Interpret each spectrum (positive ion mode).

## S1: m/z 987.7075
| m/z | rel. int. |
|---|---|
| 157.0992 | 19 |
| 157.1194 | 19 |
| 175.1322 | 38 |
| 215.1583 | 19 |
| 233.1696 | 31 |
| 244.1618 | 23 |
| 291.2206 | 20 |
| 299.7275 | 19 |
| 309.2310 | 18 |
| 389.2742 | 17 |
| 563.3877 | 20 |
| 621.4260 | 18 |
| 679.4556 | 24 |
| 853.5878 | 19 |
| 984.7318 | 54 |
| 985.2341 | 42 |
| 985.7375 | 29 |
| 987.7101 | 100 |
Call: Fragments with one fitting formula: 157.0992 C12H13+. No confident formula. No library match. Retention time: 11.9 min.

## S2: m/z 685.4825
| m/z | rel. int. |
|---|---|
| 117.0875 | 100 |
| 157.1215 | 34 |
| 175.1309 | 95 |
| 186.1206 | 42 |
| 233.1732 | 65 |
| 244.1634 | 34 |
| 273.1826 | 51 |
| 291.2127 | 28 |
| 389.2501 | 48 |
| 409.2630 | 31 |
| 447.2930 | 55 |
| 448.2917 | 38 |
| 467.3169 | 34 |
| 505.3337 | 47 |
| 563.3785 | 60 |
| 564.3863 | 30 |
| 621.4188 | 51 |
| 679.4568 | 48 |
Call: Fragments with one fitting formula: 157.1215 C9H17O2+. No confident formula. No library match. Retention time: 12.3 min.

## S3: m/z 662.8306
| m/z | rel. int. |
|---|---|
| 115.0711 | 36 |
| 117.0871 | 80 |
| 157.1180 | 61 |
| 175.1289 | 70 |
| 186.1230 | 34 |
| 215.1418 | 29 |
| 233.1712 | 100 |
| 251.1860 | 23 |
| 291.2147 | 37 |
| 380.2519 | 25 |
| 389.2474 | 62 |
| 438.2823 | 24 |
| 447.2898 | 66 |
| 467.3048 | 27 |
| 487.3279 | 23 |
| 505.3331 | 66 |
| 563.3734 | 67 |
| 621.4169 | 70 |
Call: No confident formula. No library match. Retention time: 11.8 min.

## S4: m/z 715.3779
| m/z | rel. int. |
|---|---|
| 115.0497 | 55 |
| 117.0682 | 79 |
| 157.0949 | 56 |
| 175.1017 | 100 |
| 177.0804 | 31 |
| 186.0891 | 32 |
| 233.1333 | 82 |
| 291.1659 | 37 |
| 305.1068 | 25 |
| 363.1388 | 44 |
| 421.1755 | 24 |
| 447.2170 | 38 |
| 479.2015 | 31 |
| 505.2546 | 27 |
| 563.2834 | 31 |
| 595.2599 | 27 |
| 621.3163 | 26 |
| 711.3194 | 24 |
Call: Fragments with one fitting formula: 117.0682 C9H9+. No confident formula. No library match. Retention time: 10.6 min.

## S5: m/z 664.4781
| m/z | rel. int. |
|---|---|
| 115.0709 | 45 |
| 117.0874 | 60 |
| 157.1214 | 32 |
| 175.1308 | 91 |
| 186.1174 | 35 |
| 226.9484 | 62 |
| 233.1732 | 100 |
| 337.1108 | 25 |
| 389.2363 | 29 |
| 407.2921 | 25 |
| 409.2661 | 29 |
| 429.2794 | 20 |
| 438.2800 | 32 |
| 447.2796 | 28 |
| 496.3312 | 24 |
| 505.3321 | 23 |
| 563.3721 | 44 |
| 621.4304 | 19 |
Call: Fragments with one fitting formula: 157.1214 C9H17O2+. No confident formula. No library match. Retention time: 11.7 min.

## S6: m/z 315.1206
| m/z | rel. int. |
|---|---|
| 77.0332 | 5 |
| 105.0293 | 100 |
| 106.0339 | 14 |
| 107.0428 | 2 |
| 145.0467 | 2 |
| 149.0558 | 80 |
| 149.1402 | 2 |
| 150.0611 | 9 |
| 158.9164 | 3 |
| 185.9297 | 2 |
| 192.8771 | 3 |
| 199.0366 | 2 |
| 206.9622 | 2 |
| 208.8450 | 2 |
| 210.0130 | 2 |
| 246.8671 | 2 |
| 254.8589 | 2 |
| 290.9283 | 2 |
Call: Ion formula C18H19O5+; adduct and structure open. This scan alone may not settle the call. Much of the strong signal is not assigned to this ion. Retention time: 13.5 min.

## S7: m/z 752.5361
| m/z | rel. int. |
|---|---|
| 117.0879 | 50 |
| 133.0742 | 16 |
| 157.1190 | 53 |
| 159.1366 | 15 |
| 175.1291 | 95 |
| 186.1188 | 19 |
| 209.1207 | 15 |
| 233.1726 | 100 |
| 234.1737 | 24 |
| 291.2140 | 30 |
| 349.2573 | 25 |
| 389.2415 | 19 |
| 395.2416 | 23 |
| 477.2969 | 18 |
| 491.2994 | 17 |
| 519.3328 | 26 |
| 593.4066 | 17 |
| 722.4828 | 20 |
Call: Fragments with one fitting formula: 159.1366 C9H19O2+, 133.0742 C8H9N2+. No confident formula. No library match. Retention time: 11.1 min.

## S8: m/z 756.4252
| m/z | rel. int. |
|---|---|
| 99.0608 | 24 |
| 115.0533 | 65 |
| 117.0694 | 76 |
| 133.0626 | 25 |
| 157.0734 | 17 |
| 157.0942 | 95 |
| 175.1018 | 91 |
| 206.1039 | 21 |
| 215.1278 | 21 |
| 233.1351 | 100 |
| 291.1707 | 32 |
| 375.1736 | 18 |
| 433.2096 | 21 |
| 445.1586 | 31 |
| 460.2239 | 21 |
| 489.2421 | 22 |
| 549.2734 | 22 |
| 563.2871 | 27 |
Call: Fragments with one fitting formula: 117.0694 C9H9+, 115.0533 C9H7+. No confident formula. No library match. Retention time: 10.7 min.

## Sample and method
Sample origin: Mus musculus
Instrument: maXis
Material: feces
Strain: C57BL/6NHsd
Data set: Letrozole Treated Mice Fecal Metabolome
Accession: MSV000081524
